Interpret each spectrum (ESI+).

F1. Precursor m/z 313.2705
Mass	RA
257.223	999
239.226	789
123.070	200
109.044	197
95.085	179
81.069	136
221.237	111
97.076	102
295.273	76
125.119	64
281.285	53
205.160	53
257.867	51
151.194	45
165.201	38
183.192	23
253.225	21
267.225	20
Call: Fragments with one fitting formula: 97.076 C5H9N2+, 95.085 C7H11+. Observed at 1525 s.

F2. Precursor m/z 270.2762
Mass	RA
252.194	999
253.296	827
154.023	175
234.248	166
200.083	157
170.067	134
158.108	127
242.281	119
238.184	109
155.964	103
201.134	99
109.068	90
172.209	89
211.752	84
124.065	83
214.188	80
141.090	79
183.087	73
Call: Precursor loses CO to 242.281. Observed at 1498 s.

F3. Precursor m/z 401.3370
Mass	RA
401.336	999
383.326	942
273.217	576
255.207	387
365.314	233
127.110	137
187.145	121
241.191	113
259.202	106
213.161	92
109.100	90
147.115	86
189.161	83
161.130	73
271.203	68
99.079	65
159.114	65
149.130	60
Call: Precursor loses H2O to 383.326, 2 H2O to 365.314. Ranked ion formulas (unconfirmed): C22H45N2O4+ (score 0.87, explains 57%). Top candidate: [M+H]+ of C22H44N2O4. If C22H45N2O4+: main product ions: 383.326 C22H43N2O3+, 365.314 C22H41N2O2+, 273.217 C14H29N2O3+, 271.203 C14H27N2O3+, 259.202 C13H27N2O3+, 255.207 C14H27N2O2+, 241.191 C13H25N2O2+. Observed at 1486 s.

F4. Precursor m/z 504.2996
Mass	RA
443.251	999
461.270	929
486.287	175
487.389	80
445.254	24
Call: Precursor loses H2O to 486.287. Observed at 1473 s.

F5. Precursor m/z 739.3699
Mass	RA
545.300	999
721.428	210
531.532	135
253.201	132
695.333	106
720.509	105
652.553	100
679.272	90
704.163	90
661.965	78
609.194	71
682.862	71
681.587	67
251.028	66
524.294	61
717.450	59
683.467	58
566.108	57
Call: Ion formula probably C42H51N4O8+. Observed at 832 s.
Peak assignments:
- 695.333: C41H47N2O8+

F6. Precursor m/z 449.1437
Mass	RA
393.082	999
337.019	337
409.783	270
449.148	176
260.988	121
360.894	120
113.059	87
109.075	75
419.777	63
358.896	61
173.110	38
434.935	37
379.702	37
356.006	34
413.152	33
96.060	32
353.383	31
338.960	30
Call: Precursor loses C4H8 to 393.082. Fragments with one fitting formula: 109.075 C6H9N2+. Observed at 451 s.

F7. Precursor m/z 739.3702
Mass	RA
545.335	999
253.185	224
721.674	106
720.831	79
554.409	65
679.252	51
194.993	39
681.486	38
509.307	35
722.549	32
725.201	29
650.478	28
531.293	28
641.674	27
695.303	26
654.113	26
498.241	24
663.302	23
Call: Ion formula probably C42H51N4O8+. Observed at 977 s.

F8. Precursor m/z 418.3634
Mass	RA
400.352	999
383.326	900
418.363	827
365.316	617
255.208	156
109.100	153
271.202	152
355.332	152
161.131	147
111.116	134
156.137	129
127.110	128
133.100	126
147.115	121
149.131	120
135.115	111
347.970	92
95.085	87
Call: Precursor loses H2O to 400.352, H2O + NH3 to 383.326. Ranked ion formulas (unconfirmed): C22H48N3O4+ (score 0.73, explains 40%). Top candidate: [M+H]+ of C22H47N3O4. If C22H48N3O4+: peaks explained: 400.352 C22H46N3O3+, 383.326 C22H43N2O3+, 365.316 C22H41N2O2+, 355.332 C21H43N2O2+, 95.085 C7H11+. Observed at 1480 s.

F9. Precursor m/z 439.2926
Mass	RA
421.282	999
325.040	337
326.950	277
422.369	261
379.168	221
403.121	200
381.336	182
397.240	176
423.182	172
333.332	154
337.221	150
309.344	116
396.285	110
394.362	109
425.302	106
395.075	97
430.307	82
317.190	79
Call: Precursor loses H2O to 421.282, HNCO to 396.285. Observed at 1912 s.

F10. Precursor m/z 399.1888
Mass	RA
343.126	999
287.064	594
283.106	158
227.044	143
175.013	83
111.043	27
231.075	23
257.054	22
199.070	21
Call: Precursor loses C4H8 to 343.126. Ranked ion formulas (unconfirmed): C20H28N2NaO5+ (score 0.11, explains 90%). Observed at 714 s.

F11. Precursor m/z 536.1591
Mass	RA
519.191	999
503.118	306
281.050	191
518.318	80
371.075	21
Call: Reads as siloxane background ion. This scan alone may not settle the call. Observed at 222 s.

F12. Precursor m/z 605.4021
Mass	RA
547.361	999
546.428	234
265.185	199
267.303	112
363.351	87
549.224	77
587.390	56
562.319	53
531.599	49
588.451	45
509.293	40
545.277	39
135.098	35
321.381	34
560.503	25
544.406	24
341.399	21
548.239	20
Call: Ion formula probably C33H58NaO8+. Observed at 853 s.
Peak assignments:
- 587.390: C33H56NaO7+
- 267.303: C19H39+

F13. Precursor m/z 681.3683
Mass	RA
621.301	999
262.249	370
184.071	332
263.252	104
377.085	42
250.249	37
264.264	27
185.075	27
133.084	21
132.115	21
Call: Unassigned. Observed at 2236 s.

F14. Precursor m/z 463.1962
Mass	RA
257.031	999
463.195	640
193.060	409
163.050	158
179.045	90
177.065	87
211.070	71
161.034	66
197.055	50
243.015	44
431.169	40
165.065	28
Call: Ranked ion formulas (unconfirmed): C18H32N4O8P+ (score 0.08, explains 100%). Observed at 1296 s.

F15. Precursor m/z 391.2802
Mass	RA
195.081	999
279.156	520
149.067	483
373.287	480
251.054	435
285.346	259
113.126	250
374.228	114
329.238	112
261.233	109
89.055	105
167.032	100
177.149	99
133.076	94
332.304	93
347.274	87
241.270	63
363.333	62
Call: Fragments with one fitting formula: 133.076 C8H9N2+. Ranked ion formulas (unconfirmed): C19H39N2O6+ (score 0.17, explains 39%). Observed at 1485 s.

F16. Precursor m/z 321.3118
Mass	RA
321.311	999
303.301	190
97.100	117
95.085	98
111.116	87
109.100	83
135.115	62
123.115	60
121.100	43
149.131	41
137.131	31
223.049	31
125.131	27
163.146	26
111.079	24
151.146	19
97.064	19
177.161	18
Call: Precursor loses H2O to 303.301. Observed at 2304 s.

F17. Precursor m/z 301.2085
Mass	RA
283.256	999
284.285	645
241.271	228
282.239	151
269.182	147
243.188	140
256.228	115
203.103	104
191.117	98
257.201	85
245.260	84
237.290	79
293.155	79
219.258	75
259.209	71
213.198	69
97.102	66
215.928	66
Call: Precursor loses CH4O to 269.182. Observed at 1513 s.

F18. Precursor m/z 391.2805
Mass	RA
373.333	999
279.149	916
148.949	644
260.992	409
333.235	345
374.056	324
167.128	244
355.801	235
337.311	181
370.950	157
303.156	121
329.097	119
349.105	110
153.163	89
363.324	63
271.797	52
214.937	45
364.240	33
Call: Fragments with one fitting formula: 167.128 C8H15N4+, 153.163 C11H21+. Observed at 2315 s.

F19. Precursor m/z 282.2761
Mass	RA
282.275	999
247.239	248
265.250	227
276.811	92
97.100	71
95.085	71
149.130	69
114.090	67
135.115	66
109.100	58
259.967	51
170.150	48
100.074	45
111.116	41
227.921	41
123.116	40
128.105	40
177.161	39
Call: Precursor loses NH3 to 265.250, H2O + NH3 to 247.239. Observed at 110 s.

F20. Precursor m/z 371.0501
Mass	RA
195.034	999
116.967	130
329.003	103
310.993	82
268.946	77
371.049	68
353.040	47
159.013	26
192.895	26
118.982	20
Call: Precursor loses C3H6 to 329.003. Ranked ion formulas (unconfirmed): C12H16N2NaO8S+ (score 0.17, explains 77%). Observed at 1930 s.

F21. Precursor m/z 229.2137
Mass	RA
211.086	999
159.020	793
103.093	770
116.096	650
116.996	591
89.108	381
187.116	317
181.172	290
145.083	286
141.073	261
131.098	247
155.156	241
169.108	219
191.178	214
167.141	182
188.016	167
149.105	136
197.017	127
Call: No confident match or formula. Observed at 221 s.

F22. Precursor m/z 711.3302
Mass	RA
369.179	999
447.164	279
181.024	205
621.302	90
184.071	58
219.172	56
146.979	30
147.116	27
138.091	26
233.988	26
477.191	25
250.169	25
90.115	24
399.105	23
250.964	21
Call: Ranked ion formulas (unconfirmed): C32H52N2NaO14+ (score 0.14, explains 96%). Observed at 1729 s.

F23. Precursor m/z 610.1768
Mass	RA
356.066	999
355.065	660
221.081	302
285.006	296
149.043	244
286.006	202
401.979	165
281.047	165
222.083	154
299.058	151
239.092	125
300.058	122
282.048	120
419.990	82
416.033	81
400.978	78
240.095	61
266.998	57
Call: Reads as siloxane background ion. Observed at 241 s.

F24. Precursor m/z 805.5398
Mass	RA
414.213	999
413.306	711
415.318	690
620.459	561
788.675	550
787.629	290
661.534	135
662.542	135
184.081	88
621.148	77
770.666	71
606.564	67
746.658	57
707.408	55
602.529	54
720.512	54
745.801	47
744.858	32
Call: Ion formula probably C45H76N2O8P+. What was isolated is the M+2 isotope of that ion. Observed at 1979 s.

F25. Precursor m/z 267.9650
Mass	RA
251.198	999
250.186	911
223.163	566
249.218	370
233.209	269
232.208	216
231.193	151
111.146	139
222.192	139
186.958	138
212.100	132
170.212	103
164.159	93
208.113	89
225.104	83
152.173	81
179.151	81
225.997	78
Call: Reads as inorganic or metal-containing ion. This scan alone may not settle the call. Observed at 41 s.

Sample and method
Species: Homo sapiens
MS platform: LTQ Orbitrap Velos
Method: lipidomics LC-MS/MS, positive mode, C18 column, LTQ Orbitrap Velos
Treatment: mock infection
Extract: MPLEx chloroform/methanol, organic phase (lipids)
Material: cultured lung cells, lipid extract
Strain: Calu-3
Time: 24 h
Study: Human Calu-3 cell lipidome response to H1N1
